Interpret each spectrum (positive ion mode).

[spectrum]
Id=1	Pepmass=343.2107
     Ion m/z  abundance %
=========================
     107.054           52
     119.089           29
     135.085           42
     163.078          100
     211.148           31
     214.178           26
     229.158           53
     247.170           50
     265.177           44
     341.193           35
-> Tentative composition C18H31O6+. Much of the strong signal is not assigned to this ion. RT 241 s.

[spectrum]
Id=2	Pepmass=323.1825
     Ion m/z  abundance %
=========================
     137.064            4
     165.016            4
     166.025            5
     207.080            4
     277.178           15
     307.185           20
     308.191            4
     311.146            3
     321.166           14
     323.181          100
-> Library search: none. Formula: undetermined. Mass differences fit CH2O2 to 277.178. By mass alone: 166.025 C6H4N3O3+. RT 238 s.

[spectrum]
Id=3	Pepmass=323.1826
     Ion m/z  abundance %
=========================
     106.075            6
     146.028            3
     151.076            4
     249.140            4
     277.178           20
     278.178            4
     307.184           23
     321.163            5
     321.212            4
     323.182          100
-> Ion formula C16H28NaO5+; adduct and structure open. Another ion of the same compound would help confirm this. RT 237 s.

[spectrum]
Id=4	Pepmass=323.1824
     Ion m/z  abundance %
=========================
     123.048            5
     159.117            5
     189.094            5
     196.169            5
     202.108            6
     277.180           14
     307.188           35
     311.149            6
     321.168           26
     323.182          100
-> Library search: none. Formula: undetermined. Mass differences fit CH2O2 to 277.180. By mass alone: 159.117 C12H15+. RT 239 s.

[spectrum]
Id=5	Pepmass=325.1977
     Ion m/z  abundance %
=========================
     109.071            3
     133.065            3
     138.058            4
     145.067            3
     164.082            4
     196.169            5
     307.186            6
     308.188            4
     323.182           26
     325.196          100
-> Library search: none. Formula: undetermined. RT 234 s.

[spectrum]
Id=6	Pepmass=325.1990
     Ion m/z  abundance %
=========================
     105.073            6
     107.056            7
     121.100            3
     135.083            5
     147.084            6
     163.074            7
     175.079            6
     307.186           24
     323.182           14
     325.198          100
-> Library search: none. Formula: undetermined. RT 240 s.

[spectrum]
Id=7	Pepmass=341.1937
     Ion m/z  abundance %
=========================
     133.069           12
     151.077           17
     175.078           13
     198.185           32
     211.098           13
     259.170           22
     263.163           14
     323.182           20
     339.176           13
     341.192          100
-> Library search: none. Formula: undetermined. RT 243 s.

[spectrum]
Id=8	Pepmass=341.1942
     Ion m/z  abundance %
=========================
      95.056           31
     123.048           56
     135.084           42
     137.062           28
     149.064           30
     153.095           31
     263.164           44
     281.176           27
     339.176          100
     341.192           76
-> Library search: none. Formula: undetermined. Mass differences fit C2H4O2 to 281.176. RT 234 s.

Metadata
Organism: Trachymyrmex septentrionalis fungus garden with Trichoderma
Instrument: impact
Material: fungus garden
Extract: dichloromethane-methanol 2:1
Data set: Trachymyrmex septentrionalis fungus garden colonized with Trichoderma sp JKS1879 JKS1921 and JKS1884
Tags: Fungus garden, Trichoderma
Accession: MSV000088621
